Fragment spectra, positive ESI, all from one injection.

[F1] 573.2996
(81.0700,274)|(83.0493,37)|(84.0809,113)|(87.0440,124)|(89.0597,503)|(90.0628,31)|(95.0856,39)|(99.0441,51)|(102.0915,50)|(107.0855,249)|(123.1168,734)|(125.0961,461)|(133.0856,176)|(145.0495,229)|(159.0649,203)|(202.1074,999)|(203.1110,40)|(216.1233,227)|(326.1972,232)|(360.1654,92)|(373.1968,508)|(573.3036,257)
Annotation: Low-mass fragments fit 125.0961 C8H13O+, 123.1168 C9H15+, 107.0855 C8H11+, 102.0915 C5H12NO+, 99.0441 C5H7O2+, 89.0597 C4H9O2+, 87.0440 C4H7O2+, 84.0809 C5H10N+, 81.0700 C6H9+. Commonly read as 89.0597 (polyethylene glycol unit), though other structures fit. Candidate ion formulas, none certain: C27H45N2O11+ (98% of fragment height). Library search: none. Elutes at 3.8 min.

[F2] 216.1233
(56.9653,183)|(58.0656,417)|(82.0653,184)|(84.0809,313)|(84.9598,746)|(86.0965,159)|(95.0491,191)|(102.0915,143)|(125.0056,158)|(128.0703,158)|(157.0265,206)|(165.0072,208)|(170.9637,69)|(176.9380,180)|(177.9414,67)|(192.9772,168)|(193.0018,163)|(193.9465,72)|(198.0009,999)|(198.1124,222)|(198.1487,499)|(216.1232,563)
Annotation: Neutral losses: H2O to 198.1124, C5H8O4 to 84.0809. Low-mass fragments fit 102.0915 C5H12NO+, 95.0491 C6H7O+, 86.0965 C5H12N+, 84.0809 C5H10N+, 82.0653 C5H8N+, 58.0656 C3H8N+. Commonly read as 86.0965 (leucine or isoleucine immonium), 84.0809 (lysine or pipecolate immonium), though other structures fit. No formula scored well. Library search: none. Elutes at 3.8 min.

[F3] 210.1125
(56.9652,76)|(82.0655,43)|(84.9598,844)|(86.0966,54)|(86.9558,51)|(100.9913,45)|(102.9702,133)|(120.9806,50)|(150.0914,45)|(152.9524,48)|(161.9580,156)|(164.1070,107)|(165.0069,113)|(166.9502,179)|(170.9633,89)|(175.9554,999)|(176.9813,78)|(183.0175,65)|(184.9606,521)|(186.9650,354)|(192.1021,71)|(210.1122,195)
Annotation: Ion formula probably C11H16NO3+. Much of the strong signal is not assigned to this ion. Elutes at 4.1 min.

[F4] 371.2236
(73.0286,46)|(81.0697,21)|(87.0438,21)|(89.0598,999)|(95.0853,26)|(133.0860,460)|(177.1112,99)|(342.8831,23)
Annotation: Low-mass fragments fit 133.0860 C6H13O3+, 89.0598 C4H9O2+. Commonly read as 133.0860 (polyethylene glycol unit), 89.0598 (polyethylene glycol unit), though other structures fit. Candidate ion formulas, none certain: C20H35O4S+ (90% of fragment height). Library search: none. Elutes at 5.9 min.

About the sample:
Acquired on: Q Exactive
Study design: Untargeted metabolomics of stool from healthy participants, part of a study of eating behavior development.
Method: C18 RP-UHPLC, Q Exactive, positive mode
Run type: blank
Project: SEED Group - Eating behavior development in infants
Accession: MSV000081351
